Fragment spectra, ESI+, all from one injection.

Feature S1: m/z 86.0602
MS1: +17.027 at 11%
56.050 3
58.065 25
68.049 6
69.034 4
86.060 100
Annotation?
Likely formula C4H7NO ([M+H]+, ion C4H8NO+). Retention 20 s. CE 30.
Annotated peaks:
m/z 86.060 C4H8NO+ precursor
m/z 69.034 C4H5O+ loss of NH3
m/z 68.049 C4H6N+ loss of H2O
m/z 58.065 C3H8N+ loss of CO
m/z 56.050 C3H6N+ loss of CH2O

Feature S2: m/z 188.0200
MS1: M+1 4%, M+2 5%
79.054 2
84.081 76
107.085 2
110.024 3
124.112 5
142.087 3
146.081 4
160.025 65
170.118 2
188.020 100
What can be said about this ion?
Losses from the precursor: CO to 160.025. Tentative formulas, best first: C7H10NOS2+ (63% of fragment height). The first would be C7H9NOS2 as [M+H]+. Assuming C7H10NOS2+: fragment formulas: 160.025 C6H10NS2+, 84.081 C5H10N+. Retention 86 s. CE 30.

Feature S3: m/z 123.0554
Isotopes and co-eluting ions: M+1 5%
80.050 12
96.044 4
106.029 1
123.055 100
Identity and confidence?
Likely Nicotinamide, NC(=O)c1cccnc1 or a close isomer (C6H6N2O, [M+H]+). Class: Pyridines and derivatives. Retention 87 s. CE 30.
Annotated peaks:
m/z 123.055 C6H7N2O+ precursor
m/z 106.029 C6H4NO+ loss of NH3
m/z 96.044 C5H6NO+ loss of HCN
m/z 80.050 C5H6N+ loss of HNCO
Candidates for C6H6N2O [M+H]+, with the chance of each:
Nicotinamide, NC(=O)c1cccnc1 44%
none of these 56%

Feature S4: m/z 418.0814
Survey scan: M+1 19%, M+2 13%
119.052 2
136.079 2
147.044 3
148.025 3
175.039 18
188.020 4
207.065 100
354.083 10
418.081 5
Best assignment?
No confident match or formula. Retention 72 s. CE 30.

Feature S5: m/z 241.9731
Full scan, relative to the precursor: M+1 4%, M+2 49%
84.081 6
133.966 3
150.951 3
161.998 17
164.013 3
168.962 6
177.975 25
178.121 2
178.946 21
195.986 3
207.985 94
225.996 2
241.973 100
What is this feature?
Likely inorganic or metal-containing ion. Retention 87 s. CE 30.

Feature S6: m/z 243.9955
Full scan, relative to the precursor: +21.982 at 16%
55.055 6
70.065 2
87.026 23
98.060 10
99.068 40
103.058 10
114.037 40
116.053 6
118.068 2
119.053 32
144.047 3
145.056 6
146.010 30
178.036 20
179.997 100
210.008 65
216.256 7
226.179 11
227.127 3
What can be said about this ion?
Losses from the precursor: H2S to 210.008. Retention 64 s. CE 30.

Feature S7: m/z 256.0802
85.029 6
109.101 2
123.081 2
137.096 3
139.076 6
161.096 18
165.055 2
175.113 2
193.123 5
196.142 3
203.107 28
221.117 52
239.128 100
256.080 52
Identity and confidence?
Ion formula C10H19NNaOS2+; adduct and structure open. Another ion of the same compound would help confirm this. Some main peaks are unassigned, so the spectrum may be mixed. The spectrum may be mixed. Retention 63 s. CE 30.

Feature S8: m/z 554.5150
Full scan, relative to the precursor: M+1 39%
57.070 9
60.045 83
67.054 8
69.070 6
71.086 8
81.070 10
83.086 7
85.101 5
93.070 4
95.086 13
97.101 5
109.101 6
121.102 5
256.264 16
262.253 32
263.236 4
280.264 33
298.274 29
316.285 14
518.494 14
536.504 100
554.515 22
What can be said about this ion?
A weak lead: Cer 34:1;O3, C34H67NO4, [M+H]+. Retention 61 s. CE 30.
Annotated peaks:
m/z 554.515 C34H68NO4+ precursor
m/z 536.504 C34H66NO3+ loss of H2O
m/z 518.494 C34H64NO2+ loss of 2 H2O
m/z 316.285 C18H38NO3+
m/z 298.274 C18H36NO2+
m/z 280.264 C18H34NO+
m/z 262.253 C18H32N+
m/z 256.264 C16H34NO+
m/z 121.102 C9H13+
m/z 109.101 C8H13+
m/z 97.101 C7H13+
m/z 95.086 C7H11+
m/z 93.070 C7H9+
m/z 85.101 C6H13+
m/z 83.086 C6H11+
m/z 81.070 C6H9+
m/z 71.086 C5H11+
m/z 69.070 C5H9+
m/z 67.054 C5H7+
m/z 60.045 C2H6NO+
m/z 57.070 C4H9+

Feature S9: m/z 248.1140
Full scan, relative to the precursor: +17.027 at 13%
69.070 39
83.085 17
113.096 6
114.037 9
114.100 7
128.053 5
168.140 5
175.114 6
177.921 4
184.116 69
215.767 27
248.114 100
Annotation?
[M+H]+ of C11H21NOS2, probably 1-isothiocyanato-9-(methylsulfinyl)nonane, C[S+]([O-])CCCCCCCCCN=C=S. Class: Sulfoxides. Retention 62 s. CE 30.
Annotated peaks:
m/z 248.114 C11H22NOS2+ precursor
m/z 184.116 C10H18NS+ from *CCCCCCCCCN=C=S
m/z 128.053 C6H10NS+ from *CCCCCN=C=S
m/z 114.037 C5H8NS+ from *CCCCN=C=S
m/z 113.096 C7H13O+ loss of C4H9NS2
m/z 83.085 C6H11+ loss of C5H11NOS2
m/z 69.070 C5H9+ loss of C6H13NOS2
Candidates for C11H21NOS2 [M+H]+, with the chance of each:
1-isothiocyanato-9-(methylsulfinyl)nonane, C[S+]([O-])CCCCCCCCCN=C=S 71%
none of these 29%

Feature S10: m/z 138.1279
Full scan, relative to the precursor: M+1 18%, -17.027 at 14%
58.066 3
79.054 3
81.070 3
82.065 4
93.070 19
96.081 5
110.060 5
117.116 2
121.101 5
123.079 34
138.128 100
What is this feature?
Ion formula C9H16N+; adduct and structure open. Possibly formed in the source. Retention 66 s. CE 30.

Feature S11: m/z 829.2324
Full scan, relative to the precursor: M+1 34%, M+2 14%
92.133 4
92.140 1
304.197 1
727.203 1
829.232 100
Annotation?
Ion formula C38H46KO18+; adduct and structure open. Another ion of the same compound would help confirm this. Retention 89 s. CE 30.

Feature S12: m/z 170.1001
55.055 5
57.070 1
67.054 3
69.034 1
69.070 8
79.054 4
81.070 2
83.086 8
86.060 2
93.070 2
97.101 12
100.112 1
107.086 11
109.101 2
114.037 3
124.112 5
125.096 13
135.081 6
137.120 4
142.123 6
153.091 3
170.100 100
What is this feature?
Ion formula probably C9H16NS+. Possibly formed in the source. The spectrum may be mixed. Retention 63 s. CE 30.
Annotated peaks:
m/z 170.100 C9H16NS+ precursor
m/z 124.112 C8H14N+ loss of CH2S
m/z 114.037 C5H8NS+ loss of C4H8
m/z 109.101 C8H13+ loss of CH3NS
m/z 107.086 C8H11+ loss of CH5NS
m/z 100.112 C6H14N+ loss of C3H2S
m/z 97.101 C7H13+ loss of C2H3NS
m/z 93.070 C7H9+ loss of C2H7NS
m/z 83.086 C6H11+ loss of C3H5NS
m/z 81.070 C6H9+ loss of C3H7NS
m/z 79.054 C6H7+ loss of C3H9NS
m/z 69.070 C5H9+ loss of C4H7NS
m/z 67.054 C5H7+ loss of C4H9NS
m/z 57.070 C4H9+ loss of C5H7NS
m/z 55.055 C4H7+ loss of C5H9NS

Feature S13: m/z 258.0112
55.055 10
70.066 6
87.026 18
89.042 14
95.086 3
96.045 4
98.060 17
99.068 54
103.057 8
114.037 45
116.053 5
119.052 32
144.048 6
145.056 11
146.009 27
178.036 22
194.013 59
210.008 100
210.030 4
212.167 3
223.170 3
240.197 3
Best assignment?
Losses from the precursor: CH4S to 210.008. Fragments with one fitting formula: 55.055 C4H7+. Retention 69 s. CE 30.

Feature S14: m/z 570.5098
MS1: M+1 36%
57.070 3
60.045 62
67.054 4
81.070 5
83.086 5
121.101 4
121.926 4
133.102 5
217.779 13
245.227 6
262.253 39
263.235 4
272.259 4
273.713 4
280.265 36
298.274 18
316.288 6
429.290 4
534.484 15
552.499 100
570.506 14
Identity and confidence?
Likely formula C34H67NO5 ([M+H]+, ion C34H68NO5+). Retention 69 s. CE 30.
Annotated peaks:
m/z 570.506 C34H68NO5+ precursor
m/z 552.499 C34H66NO4+ loss of H2O
m/z 298.274 C18H36NO2+
m/z 272.259 C16H34NO2+
m/z 262.253 C18H32N+
m/z 245.227 C18H29+
m/z 133.102 C10H13+
m/z 121.101 C9H13+
m/z 83.086 C6H11+
m/z 81.070 C6H9+
m/z 67.054 C5H7+
m/z 60.045 C2H6NO+

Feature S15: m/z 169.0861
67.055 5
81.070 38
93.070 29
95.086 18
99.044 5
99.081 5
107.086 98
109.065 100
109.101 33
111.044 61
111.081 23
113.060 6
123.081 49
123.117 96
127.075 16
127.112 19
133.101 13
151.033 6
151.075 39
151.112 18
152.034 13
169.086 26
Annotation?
Likely formula C9H12O3 ([M+H]+, ion C9H13O3+). The spectrum may be mixed. Retention 60 s. CE 30.
Annotated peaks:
m/z 169.086 C9H13O3+ precursor
m/z 151.075 C9H11O2+ loss of H2O
m/z 127.075 C7H11O2+ loss of C2H2O
m/z 123.081 C8H11O+ loss of CH2O2
m/z 113.060 C6H9O2+ loss of C3H4O
m/z 111.081 C7H11O+ loss of C2H2O2
m/z 111.044 C6H7O2+ loss of C3H6O
m/z 109.065 C7H9O+ loss of C2H4O2
m/z 107.086 C8H11+ loss of CH2O3
m/z 99.081 C6H11O+ loss of C3H2O2
m/z 99.044 C5H7O2+ loss of C4H6O
m/z 95.086 C7H11+ loss of C2H2O3
m/z 93.070 C7H9+ loss of C2H4O3
m/z 81.070 C6H9+ loss of C3H4O3
m/z 67.055 C5H7+ loss of C4H6O3

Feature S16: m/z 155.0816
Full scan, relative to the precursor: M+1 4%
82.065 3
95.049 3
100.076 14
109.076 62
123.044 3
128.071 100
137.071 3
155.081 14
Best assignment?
[M+H]+ of C7H10N2O2, probably 1-(cyanomethyl)pyrrolidine-2-carboxylic acid, N#CCN1CCCC1C(=O)O. Class: Carboxylic acids and derivatives. Retention 87 s. CE 30.
Annotated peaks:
m/z 155.081 C7H11N2O2+ precursor
m/z 128.071 C6H10NO2+ loss of HCN
m/z 109.076 C6H9N2+ loss of CH2O2
m/z 100.076 C5H10NO+ loss of C2HNO
Candidates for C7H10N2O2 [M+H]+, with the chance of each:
1-(cyanomethyl)pyrrolidine-2-carboxylic acid, N#CCN1CCCC1C(=O)O 71%
none of these 29%

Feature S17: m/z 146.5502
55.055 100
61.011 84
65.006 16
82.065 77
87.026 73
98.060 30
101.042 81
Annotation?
Unassigned. The spectrum may be mixed. Retention 75 s. CE 30.

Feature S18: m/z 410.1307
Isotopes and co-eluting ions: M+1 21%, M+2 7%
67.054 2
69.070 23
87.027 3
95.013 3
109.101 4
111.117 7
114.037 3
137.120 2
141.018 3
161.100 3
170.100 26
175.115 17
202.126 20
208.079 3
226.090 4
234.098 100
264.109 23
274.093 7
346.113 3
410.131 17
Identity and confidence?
Losses from the precursor: C6H8O6 to 234.098. Fragments with one fitting formula: 111.117 C8H15+, 69.070 C5H9+. Tentative formulas, best first: C16H28NO7S2+ (97% of fragment height). Retention 86 s. CE 30.

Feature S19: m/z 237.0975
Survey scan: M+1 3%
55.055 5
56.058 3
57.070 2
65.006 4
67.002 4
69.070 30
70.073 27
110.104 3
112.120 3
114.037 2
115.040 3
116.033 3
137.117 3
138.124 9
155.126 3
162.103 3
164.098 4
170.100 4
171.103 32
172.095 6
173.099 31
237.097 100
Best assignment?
Fragments with one fitting formula: 69.070 C5H9+, 57.070 C4H9+, 55.055 C4H7+. Retention 62 s. CE 30.

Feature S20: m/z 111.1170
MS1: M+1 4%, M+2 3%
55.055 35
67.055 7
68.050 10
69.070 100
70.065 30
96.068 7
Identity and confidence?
Losses from the precursor: C3H6 to 69.070, C4H8 to 55.055. Fragments with one fitting formula: 69.070 C5H9+, 67.055 C5H7+, 55.055 C4H7+. Retention 69 s. CE 30.

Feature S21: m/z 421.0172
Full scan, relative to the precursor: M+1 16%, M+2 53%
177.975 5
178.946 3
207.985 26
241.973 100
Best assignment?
Likely inorganic or metal-containing ion. Retention 87 s. CE 30.

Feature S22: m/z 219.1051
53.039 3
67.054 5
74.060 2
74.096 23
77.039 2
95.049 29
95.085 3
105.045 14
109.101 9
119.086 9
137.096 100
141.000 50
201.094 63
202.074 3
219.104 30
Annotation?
Losses from the precursor: H2O to 201.094. Fragments with one fitting formula: 109.101 C8H13+. Retention 74 s. CE 30.

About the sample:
Species: Arabidopsis thaliana
Instrument: Thermo Q Exactive HF hybrid Orbitrap
Material: plant tissue
Method: HILIC amide, positive mode
Dataset: Arabidopsis Nit1 knockout metabolomics
